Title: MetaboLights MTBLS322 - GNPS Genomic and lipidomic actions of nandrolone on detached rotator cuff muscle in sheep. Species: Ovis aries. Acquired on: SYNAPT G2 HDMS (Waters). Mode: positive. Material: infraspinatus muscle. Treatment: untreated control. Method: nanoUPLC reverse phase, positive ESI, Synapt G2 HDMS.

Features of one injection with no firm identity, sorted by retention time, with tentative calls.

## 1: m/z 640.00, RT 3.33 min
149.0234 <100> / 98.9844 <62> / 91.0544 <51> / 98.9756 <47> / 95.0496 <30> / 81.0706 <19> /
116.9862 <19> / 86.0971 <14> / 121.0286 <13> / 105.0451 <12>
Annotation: Reads as inorganic or metal-containing ion. A better scan would help confirm this.

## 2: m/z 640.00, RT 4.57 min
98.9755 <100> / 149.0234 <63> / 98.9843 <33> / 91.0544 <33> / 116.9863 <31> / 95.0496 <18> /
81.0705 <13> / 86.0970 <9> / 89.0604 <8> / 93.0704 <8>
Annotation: Reads as inorganic or metal-containing ion. A better scan would help confirm this.

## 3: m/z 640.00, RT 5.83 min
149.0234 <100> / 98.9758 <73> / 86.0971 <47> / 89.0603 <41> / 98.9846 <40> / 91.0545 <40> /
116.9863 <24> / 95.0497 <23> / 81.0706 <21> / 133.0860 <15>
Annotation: Reads as inorganic or metal-containing ion. A better scan would help confirm this.

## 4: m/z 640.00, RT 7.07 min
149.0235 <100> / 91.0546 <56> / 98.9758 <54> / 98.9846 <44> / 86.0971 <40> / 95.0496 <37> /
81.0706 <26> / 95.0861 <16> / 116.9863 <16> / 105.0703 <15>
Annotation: Reads as inorganic or metal-containing ion. A better scan would help confirm this.
